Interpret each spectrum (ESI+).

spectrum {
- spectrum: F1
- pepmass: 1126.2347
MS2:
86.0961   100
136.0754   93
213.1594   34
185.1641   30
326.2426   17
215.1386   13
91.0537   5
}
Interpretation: By mass alone: 136.0754 C8H10NO+, 91.0537 C7H7+, 86.0961 C5H12N+. Possible markers: 136.0754 (tyrosine immonium), 86.0961 (leucine or isoleucine immonium). No formula scored well. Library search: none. tR 8.0 min.

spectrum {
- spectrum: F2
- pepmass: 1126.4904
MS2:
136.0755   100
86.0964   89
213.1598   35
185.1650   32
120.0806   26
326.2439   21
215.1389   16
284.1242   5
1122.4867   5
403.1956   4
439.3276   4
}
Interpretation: By mass alone: 136.0755 C8H10NO+, 120.0806 C8H10N+, 86.0964 C5H12N+. Possible markers: 136.0755 (tyrosine immonium), 120.0806 (phenylalanine immonium), 86.0964 (leucine or isoleucine immonium). No formula scored well. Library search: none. tR 8.2 min.

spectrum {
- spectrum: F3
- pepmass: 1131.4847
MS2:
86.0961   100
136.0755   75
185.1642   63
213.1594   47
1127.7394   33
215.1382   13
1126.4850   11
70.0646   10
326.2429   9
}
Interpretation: By mass alone: 136.0755 C8H10NO+, 86.0961 C5H12N+, 70.0646 C4H8N+. Possible markers: 136.0755 (tyrosine immonium), 86.0961 (leucine or isoleucine immonium). No formula scored well. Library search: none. tR 8.2 min.

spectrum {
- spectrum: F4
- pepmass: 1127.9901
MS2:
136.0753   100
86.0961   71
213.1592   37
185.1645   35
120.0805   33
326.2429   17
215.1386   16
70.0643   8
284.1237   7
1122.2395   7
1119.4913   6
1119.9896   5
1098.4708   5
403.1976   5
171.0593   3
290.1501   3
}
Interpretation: By mass alone: 120.0805 C8H10N+, 86.0961 C5H12N+, 70.0643 C4H8N+. Possible markers: 120.0805 (phenylalanine immonium), 86.0961 (leucine or isoleucine immonium). No formula scored well. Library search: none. tR 8.3 min.

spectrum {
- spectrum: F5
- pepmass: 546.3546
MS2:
184.0732   100
546.3529   14 C28H53NO7P+ precursor
86.0963   10 C5H12N+
124.9994   8 C2H6O4P+
104.1068   7 C5H14NO+
}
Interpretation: Probably LPC 20:3, C28H52NO7P, as [M+H]+. tR 12.6 min.

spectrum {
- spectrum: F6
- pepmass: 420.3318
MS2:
171.1375   100 C10H19O2+
136.0615   93 C5H6N5+
420.3321   27 C23H42N5O2+ precursor
418.3164   14
105.0695   3
}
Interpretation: Best ion formula, uncertain: C23H42N5O2+. This ion alone may not settle the call. tR 15.8 min.

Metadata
Sample origin: Orbicella faveolata
Mass spectrometer: impact II
Preparation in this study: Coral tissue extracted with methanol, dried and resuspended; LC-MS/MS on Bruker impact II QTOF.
Sample metadata: setting: ECA; health: healthy (SCTLD absent); material: coral tissue extract; time: Fall
Project: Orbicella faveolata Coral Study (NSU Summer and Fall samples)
